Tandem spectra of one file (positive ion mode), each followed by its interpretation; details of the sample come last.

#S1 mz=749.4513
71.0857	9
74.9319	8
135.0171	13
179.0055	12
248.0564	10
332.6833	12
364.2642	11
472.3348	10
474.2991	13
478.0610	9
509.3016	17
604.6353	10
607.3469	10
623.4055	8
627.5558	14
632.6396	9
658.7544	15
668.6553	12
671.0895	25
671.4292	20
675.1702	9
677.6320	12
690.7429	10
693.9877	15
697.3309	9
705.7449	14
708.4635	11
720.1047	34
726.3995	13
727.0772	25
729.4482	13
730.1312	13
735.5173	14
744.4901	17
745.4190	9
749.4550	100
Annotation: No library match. Formula: undetermined. Mass differences fit HF to 729.4482. The spectrum may be mixed. Retention time: 11.0 min. Collision energy 15.

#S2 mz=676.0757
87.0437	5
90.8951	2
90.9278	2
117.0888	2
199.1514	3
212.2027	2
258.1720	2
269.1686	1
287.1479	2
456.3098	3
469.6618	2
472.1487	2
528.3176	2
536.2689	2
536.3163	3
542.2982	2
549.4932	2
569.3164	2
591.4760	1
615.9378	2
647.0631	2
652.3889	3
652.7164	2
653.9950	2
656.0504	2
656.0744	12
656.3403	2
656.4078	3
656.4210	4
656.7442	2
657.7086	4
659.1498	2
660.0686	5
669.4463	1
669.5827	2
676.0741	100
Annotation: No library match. Formula: undetermined. Mass differences fit HF to 656.0744. The spectrum may be mixed. Retention time: 11.0 min. Collision energy 15.

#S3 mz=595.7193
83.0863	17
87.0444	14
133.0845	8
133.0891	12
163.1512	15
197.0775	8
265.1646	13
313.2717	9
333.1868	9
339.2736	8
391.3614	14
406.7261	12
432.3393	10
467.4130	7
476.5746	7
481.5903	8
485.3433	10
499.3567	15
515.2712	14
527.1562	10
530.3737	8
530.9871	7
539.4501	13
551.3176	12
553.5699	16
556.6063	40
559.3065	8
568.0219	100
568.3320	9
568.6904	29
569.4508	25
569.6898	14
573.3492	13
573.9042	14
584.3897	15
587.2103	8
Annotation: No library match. Formula: undetermined. The spectrum may be mixed. Retention time: 11.1 min. Collision energy 15.

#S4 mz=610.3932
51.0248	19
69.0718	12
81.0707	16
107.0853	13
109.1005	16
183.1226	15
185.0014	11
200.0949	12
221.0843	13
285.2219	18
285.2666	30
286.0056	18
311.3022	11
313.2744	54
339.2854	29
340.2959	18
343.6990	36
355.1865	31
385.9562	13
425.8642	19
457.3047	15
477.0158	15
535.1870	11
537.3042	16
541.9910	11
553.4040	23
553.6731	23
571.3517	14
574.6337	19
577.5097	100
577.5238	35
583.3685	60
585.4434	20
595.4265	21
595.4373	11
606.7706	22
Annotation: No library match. Formula: undetermined. The spectrum may be mixed. Retention time: 11.1 min. Collision energy 15.

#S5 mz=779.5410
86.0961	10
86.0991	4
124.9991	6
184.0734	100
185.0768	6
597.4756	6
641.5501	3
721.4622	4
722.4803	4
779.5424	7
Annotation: Likely the lipid PC 36:6 (C44H76NO8P, [M+H]+). What was isolated is the M+1 isotope of that ion. The spectrum may be mixed. Retention time: 11.7 min. Collision energy 15.

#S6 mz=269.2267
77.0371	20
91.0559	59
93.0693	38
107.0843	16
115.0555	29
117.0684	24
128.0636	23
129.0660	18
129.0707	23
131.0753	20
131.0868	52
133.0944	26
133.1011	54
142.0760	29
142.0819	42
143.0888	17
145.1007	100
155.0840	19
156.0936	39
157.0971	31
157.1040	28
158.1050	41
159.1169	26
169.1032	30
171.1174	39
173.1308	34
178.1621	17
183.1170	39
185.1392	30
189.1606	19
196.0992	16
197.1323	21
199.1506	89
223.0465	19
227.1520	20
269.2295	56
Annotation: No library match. Formula: undetermined. Retention time: 12.4 min. Collision energy 15.

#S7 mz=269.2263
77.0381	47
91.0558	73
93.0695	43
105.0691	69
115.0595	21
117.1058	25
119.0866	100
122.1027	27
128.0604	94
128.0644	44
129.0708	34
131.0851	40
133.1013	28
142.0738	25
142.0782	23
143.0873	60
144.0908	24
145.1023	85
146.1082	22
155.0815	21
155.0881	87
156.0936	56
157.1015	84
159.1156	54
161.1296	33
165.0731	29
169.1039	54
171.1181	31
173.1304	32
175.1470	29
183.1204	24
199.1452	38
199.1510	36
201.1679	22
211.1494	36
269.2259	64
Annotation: Best ion formula, uncertain: C20H29+. Retention time: 12.8 min. Collision energy 15.

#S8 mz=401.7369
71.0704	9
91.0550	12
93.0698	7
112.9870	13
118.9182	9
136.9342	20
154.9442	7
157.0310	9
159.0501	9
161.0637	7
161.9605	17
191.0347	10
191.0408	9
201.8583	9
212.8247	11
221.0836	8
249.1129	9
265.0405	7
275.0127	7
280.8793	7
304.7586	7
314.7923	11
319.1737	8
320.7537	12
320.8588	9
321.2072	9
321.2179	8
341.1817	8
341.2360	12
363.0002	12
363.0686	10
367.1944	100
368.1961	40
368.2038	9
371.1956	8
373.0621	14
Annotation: Reads as multiply charged ion. This ion alone may not settle the call. Retention time: 13.7 min. Collision energy 15.

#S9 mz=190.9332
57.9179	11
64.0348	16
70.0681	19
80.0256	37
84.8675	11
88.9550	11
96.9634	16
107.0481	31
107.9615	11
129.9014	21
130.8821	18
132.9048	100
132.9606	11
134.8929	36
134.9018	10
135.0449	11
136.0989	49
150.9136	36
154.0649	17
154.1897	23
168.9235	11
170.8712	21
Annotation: Reads as inorganic or metal-containing ion. This scan alone may not settle the call. Retention time: 15.0 min. Collision energy 15.

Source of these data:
Acquired on: Waters SYNAPT G2-S
